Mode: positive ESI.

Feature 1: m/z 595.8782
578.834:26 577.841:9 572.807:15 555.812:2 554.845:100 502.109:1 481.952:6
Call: Likely inorganic or metal-containing ion. A better scan would help confirm this. Retention time: 5.3 min.

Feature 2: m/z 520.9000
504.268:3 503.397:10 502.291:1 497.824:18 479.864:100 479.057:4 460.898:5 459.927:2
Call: Likely inorganic or metal-containing ion. Retention time: 5.3 min.

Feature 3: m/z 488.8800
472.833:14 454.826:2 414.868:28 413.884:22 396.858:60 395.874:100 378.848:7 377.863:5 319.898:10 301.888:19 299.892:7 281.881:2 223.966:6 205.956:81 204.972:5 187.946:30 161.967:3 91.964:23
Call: Likely inorganic or metal-containing ion. Retention time: 5.3 min.

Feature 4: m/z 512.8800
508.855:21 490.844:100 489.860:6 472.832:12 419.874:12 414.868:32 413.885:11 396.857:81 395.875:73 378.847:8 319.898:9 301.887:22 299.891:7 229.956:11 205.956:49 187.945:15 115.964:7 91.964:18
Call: Likely inorganic or metal-containing ion. Retention time: 5.4 min.

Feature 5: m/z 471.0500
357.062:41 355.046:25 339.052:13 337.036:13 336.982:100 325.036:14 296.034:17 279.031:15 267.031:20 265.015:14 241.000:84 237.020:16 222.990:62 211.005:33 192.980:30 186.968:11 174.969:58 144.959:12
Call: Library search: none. Candidate ion formulas, none certain: C18H19N2O9S2+, score 0.23. Retention time: 5.4 min.

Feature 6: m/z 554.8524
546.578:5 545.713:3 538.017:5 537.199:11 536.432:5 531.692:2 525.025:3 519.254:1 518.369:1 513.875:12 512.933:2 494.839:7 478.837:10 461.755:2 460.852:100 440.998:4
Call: Likely inorganic or metal-containing ion. Retention time: 5.4 min.

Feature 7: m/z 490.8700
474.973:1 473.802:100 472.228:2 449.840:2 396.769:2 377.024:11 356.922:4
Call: Likely inorganic or metal-containing ion. A better scan would help confirm this. Retention time: 5.4 min.

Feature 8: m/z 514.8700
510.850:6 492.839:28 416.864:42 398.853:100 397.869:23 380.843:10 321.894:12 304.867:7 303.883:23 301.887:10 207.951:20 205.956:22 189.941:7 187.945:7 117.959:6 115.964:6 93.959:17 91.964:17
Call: Likely inorganic or metal-containing ion. Retention time: 5.5 min.

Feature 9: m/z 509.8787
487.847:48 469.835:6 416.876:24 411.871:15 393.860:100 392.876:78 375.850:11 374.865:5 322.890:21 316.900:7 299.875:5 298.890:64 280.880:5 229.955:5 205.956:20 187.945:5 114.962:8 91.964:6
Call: Likely inorganic or metal-containing ion. Retention time: 5.5 min.

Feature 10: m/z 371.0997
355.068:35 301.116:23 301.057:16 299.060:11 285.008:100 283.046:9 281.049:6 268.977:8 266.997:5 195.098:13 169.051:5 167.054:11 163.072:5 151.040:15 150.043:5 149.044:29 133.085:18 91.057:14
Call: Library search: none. No formula scored well. Fragments with one fitting formula: 149.044 C5H9O5+, 133.085 C6H13O3+. Retention time: 5.6 min.

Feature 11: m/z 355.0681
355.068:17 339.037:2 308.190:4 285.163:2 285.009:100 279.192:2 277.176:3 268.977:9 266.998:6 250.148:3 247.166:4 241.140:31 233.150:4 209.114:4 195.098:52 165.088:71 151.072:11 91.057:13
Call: Likely siloxane background ion. Retention time: 5.7 min.

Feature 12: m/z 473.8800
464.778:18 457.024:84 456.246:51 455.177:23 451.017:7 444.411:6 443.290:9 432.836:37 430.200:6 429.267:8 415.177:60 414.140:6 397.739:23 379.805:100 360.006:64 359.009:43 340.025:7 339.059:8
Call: Likely inorganic or metal-containing ion. A better scan would help confirm this. Retention time: 5.8 min.

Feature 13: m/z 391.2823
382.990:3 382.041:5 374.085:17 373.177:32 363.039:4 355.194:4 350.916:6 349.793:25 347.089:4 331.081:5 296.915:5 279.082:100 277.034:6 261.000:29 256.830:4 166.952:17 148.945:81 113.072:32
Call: Tentative composition C24H39O4+. A better scan would help confirm this. Much of the strong signal is not assigned to this ion. Retention time: 5.9 min.

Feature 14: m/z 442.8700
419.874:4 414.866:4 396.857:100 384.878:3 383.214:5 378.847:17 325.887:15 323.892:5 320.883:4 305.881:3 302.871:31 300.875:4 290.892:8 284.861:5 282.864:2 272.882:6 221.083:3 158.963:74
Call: Likely inorganic or metal-containing ion. Retention time: 5.9 min.

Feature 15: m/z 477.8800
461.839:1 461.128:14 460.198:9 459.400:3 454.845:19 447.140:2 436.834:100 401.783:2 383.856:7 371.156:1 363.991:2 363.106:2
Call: Likely inorganic or metal-containing ion. A better scan would help confirm this. Retention time: 6.0 min.

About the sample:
Source: Homo sapiens
MS platform: LTQ Orbitrap Velos
Preparation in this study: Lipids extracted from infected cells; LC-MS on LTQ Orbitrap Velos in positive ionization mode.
Run details: strain: 2B4; treatment: mock infection; dose: MOI 5; time: 24 h post-infection; material: cells; method: lipidomics, positive ionization, LTQ Orbitrap Velos
Data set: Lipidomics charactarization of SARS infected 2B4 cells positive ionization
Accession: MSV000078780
